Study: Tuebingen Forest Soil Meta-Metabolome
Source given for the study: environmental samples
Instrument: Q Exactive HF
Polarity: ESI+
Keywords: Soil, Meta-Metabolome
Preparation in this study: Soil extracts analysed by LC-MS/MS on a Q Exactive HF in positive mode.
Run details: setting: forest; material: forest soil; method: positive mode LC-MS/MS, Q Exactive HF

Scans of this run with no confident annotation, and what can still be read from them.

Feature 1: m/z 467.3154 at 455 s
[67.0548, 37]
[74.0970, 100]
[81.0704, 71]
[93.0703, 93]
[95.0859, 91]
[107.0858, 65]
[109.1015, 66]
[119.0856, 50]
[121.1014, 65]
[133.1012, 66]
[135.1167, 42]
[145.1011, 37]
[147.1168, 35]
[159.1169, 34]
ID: The ion is C30H43O4+. Another ion of the same compound would help confirm this. (p = 0.96).
Peaks: 119.0856 C9H11+ | 109.1015 C8H13+ | 107.0858 C8H11+ | 95.0859 C7H11+ | 93.0703 C7H9+ | 81.0704 C6H9+ | 67.0548 C5H7+

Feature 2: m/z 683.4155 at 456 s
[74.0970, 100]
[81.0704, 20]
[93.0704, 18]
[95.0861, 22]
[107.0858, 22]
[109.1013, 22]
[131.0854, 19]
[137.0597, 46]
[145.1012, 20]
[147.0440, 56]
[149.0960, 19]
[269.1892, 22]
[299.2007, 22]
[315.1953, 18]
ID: By mass alone: 109.1013 C8H13+, 107.0858 C8H11+, 95.0861 C7H11+, 93.0704 C7H9+, 81.0704 C6H9+. No confident formula. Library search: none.

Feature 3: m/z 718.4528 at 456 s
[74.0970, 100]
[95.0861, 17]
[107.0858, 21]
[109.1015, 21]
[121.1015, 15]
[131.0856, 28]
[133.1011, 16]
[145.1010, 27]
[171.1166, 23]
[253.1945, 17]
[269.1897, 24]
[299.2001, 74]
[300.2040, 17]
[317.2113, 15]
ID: By mass alone: 109.1015 C8H13+, 107.0858 C8H11+, 95.0861 C7H11+. No confident formula. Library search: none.

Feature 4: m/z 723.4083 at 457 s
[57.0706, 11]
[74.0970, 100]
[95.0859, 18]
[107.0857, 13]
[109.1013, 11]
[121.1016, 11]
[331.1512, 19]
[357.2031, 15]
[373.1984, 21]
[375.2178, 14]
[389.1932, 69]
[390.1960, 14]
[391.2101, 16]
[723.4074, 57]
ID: By mass alone: 109.1013 C8H13+, 107.0857 C8H11+, 95.0859 C7H11+. No confident formula. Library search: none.

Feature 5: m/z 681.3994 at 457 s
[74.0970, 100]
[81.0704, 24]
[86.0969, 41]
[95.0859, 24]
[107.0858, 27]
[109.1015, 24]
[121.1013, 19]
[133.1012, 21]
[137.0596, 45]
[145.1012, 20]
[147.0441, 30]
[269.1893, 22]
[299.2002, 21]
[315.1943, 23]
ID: By mass alone: 109.1015 C8H13+, 107.0858 C8H11+, 95.0859 C7H11+, 86.0969 C5H12N+, 81.0704 C6H9+. Often a marker: 86.0969 (leucine or isoleucine immonium); isomers are possible. No confident formula. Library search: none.

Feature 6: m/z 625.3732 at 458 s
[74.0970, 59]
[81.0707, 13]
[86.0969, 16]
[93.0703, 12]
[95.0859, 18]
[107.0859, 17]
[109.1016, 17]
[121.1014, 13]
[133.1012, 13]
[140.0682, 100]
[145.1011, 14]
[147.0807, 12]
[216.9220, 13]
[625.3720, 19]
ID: By mass alone: 109.1016 C8H13+, 107.0859 C8H11+, 95.0859 C7H11+, 93.0703 C7H9+, 86.0969 C5H12N+. Often a marker: 86.0969 (leucine or isoleucine immonium); isomers are possible. No confident formula. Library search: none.

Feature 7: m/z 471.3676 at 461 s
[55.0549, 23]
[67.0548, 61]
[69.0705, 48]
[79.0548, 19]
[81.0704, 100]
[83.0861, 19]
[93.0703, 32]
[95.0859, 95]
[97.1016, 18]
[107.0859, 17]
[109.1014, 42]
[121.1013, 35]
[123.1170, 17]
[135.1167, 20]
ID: Ion C27H51O6+, likely [M+H]+ of C27H50O6; structure open. (p = 0.76).
Peaks: 109.1014 C8H13+ | 107.0859 C8H11+ | 97.1016 C7H13+ | 95.0859 C7H11+ | 93.0703 C7H9+ | 83.0861 C6H11+ | 81.0704 C6H9+ | 79.0548 C6H7+ | 69.0705 C5H9+ | 67.0548 C5H7+ | 55.0549 C4H7+

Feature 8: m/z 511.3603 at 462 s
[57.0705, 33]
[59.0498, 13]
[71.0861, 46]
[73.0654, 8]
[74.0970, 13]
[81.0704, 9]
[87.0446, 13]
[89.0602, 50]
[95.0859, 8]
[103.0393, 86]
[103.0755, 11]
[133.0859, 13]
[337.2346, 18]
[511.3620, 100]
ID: By mass alone: 103.0755 C5H11O2+, 103.0393 C4H7O3+, 95.0859 C7H11+, 89.0602 C4H9O2+, 87.0446 C4H7O2+, 81.0704 C6H9+, 71.0861 C5H11+. Often a marker: 89.0602 (polyethylene glycol unit); isomers are possible. No confident formula. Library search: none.

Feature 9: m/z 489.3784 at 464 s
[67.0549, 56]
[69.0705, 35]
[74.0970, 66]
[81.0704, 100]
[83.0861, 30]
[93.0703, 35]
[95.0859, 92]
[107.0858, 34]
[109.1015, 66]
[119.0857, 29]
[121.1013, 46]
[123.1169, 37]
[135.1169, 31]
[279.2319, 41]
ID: Tentative composition C27H53O7+. Another ion of the same compound would help confirm this. (p = 0.77).
Peaks: 119.0857 C9H11+ | 109.1015 C8H13+ | 107.0858 C8H11+ | 95.0859 C7H11+ | 93.0703 C7H9+ | 83.0861 C6H11+ | 81.0704 C6H9+ | 69.0705 C5H9+ | 67.0549 C5H7+

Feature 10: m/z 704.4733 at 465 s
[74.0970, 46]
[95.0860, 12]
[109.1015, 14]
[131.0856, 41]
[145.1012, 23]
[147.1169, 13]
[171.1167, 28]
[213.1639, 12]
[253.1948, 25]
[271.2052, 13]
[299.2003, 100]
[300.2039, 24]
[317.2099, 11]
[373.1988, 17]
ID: By mass alone: 109.1015 C8H13+, 95.0860 C7H11+, 74.0970 C4H12N+. No confident formula. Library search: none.

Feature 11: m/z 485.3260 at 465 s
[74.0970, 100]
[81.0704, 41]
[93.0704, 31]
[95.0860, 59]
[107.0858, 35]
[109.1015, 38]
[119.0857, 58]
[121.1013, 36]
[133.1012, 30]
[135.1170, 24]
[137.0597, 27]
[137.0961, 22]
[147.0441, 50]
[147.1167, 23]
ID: The ion is C30H45O5+. (p = 0.99).
Peaks: 147.0441 C9H7O2+ | 137.0961 C9H13O+ | 137.0597 C8H9O2+ | 119.0857 C9H11+ | 109.1015 C8H13+ | 107.0858 C8H11+ | 95.0860 C7H11+ | 93.0704 C7H9+ | 81.0704 C6H9+

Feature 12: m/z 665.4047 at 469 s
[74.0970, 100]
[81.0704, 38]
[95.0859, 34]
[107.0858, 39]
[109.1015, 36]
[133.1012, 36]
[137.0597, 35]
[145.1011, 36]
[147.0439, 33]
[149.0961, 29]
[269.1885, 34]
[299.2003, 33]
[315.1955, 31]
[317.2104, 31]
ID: By mass alone: 109.1015 C8H13+, 107.0858 C8H11+, 95.0859 C7H11+, 81.0704 C6H9+. No confident formula. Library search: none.

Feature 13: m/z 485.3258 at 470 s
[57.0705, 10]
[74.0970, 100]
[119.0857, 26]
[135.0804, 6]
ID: The ion is C30H45O5+. A better scan would help confirm this. Some main peaks are unassigned, so the spectrum may be mixed.

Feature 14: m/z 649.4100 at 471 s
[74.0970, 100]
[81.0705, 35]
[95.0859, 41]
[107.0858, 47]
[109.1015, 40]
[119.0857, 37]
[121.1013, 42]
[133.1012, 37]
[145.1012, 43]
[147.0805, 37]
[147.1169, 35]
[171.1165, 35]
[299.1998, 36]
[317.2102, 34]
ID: By mass alone: 119.0857 C9H11+, 109.1015 C8H13+, 107.0858 C8H11+, 95.0859 C7H11+, 74.0970 C4H12N+. No confident formula. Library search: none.

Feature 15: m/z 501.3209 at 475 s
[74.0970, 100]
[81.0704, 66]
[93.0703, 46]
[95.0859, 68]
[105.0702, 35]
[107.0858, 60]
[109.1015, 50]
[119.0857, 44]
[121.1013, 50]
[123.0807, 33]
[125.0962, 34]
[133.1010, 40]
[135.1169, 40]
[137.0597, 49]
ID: The ion is C30H45O6+. (p = 0.97).
Peaks: 137.0597 C8H9O2+ | 125.0962 C8H13O+ | 123.0807 C8H11O+ | 119.0857 C9H11+ | 109.1015 C8H13+ | 107.0858 C8H11+ | 105.0702 C8H9+ | 95.0859 C7H11+ | 93.0703 C7H9+ | 81.0704 C6H9+

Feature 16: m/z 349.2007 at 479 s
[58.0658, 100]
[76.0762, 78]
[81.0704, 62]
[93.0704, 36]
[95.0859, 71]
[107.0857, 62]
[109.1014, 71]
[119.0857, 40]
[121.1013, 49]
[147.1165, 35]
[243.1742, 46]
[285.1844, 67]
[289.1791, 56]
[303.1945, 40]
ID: Ion C20H29O5+, likely [M+H]+ of C20H28O5; structure open. (p = 0.82).
Peaks: 285.1844 C19H25O2+ | 243.1742 C17H23O+ | 119.0857 C9H11+ | 109.1014 C8H13+ | 107.0857 C8H11+ | 95.0859 C7H11+ | 93.0704 C7H9+ | 81.0704 C6H9+

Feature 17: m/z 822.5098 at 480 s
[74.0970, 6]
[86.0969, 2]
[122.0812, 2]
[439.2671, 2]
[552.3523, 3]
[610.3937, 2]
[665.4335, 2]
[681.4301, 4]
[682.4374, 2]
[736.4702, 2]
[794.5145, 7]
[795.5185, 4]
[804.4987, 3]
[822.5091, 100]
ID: Tentative composition C42H69N7NaO8+. Another ion of the same compound would help confirm this. (p = 0.75).
Peaks: 822.5091 precursor | 804.4987 C42H67N7NaO7+ | 794.5145 C41H69N7NaO7+ | 681.4301 C35H58N6NaO6+ | 665.4335 C32H60N5NaO8+• | 122.0812 C4H12NO3+ | 86.0969 C5H12N+ | 74.0970 C4H12N+

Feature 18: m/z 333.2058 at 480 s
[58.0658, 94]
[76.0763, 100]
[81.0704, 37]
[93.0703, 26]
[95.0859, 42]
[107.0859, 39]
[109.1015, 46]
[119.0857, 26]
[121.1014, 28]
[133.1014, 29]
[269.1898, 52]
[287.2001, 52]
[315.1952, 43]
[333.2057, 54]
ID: Ion C20H29O4+, likely [M+H]+ of C20H28O4; structure open. (p = 0.92).
Peaks: 333.2057 precursor | 315.1952 C20H27O3+ | 287.2001 C19H27O2+ | 269.1898 C19H25O+ | 119.0857 C9H11+ | 109.1015 C8H13+ | 107.0859 C8H11+ | 95.0859 C7H11+ | 93.0703 C7H9+ | 81.0704 C6H9+

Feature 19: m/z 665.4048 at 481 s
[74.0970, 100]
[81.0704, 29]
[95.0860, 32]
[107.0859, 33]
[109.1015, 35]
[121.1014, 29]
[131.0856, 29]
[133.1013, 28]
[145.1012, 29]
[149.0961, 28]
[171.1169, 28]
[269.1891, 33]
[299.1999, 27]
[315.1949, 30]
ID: By mass alone: 109.1015 C8H13+, 107.0859 C8H11+, 95.0860 C7H11+, 81.0704 C6H9+. No confident formula. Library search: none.

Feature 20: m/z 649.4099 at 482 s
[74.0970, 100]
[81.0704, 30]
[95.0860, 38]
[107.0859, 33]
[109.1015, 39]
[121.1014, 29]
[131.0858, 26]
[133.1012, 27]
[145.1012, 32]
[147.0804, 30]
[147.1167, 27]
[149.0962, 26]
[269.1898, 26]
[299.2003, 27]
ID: By mass alone: 147.0804 C10H11O+, 109.1015 C8H13+, 107.0859 C8H11+, 95.0860 C7H11+, 81.0704 C6H9+. No confident formula. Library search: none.

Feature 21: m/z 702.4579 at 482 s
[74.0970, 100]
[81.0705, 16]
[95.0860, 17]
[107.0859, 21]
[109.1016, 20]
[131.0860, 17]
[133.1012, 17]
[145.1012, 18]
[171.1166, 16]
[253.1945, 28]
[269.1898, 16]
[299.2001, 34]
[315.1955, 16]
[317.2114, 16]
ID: Tentative composition C40H64NO9+. (p = 0.56).
Peaks: 317.2114 C20H29O3+ | 315.1955 C20H27O3+ | 299.2001 C20H27O2+ | 269.1898 C19H25O+ | 253.1945 C19H25+ | 109.1016 C8H13+ | 107.0859 C8H11+ | 95.0860 C7H11+ | 81.0705 C6H9+

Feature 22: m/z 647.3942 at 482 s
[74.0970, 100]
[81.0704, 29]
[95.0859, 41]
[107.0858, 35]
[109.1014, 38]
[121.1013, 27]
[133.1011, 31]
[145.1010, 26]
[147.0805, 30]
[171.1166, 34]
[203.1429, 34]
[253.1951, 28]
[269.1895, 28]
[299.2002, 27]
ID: By mass alone: 109.1014 C8H13+, 107.0858 C8H11+, 95.0859 C7H11+, 81.0704 C6H9+, 74.0970 C4H12N+. No confident formula. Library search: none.

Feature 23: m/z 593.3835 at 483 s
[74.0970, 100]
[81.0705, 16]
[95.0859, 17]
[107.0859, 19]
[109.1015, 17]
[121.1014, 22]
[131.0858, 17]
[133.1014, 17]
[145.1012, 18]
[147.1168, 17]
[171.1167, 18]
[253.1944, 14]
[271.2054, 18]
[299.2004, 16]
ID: By mass alone: 109.1015 C8H13+, 107.0859 C8H11+, 95.0859 C7H11+, 81.0705 C6H9+. No confident formula. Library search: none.

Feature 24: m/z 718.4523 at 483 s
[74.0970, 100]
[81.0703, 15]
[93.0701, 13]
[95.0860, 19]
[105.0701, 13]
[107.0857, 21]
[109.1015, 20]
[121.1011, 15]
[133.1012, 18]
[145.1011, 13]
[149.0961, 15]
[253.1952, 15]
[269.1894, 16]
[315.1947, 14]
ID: By mass alone: 109.1015 C8H13+, 107.0857 C8H11+, 105.0701 C8H9+, 95.0860 C7H11+, 93.0701 C7H9+, 81.0703 C6H9+, 74.0970 C4H12N+. No confident formula. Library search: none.

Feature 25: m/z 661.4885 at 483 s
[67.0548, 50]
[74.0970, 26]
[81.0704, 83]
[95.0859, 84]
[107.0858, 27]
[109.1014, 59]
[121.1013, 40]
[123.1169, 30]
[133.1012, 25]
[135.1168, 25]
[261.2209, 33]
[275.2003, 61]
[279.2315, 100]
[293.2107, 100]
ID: By mass alone: 109.1014 C8H13+, 107.0858 C8H11+, 95.0859 C7H11+, 81.0704 C6H9+, 74.0970 C4H12N+. No confident formula. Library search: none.

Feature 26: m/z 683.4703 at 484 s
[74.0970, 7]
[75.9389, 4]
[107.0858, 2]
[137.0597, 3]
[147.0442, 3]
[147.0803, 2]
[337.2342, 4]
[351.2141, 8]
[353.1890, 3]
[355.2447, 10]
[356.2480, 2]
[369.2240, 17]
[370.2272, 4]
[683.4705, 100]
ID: By mass alone: 147.0803 C10H11O+, 107.0858 C8H11+, 74.0970 C4H12N+. No confident formula. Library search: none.

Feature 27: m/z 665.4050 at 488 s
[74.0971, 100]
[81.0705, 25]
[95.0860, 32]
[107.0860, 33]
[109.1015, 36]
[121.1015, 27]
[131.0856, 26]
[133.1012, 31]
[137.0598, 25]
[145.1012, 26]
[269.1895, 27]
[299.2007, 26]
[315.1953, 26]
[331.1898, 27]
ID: By mass alone: 137.0598 C8H9O2+, 109.1015 C8H13+, 107.0860 C8H11+, 95.0860 C7H11+, 81.0705 C6H9+. No confident formula. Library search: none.

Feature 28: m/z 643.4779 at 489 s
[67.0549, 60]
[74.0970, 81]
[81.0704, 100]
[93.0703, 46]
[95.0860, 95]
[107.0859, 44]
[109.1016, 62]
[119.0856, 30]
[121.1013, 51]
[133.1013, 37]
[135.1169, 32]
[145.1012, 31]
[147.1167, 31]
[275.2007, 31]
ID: By mass alone: 119.0856 C9H11+, 109.1016 C8H13+, 107.0859 C8H11+, 95.0860 C7H11+, 93.0703 C7H9+, 81.0704 C6H9+. No confident formula. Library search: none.

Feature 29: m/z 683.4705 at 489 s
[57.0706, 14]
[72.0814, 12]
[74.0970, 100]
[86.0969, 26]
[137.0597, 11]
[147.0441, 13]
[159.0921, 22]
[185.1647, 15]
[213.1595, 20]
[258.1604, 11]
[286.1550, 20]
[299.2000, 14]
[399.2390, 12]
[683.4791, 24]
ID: By mass alone: 159.0921 C10H11N2+, 86.0969 C5H12N+. Often a marker: 159.0921 (tryptophan immonium), 86.0969 (leucine or isoleucine immonium); isomers are possible. No confident formula. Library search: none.
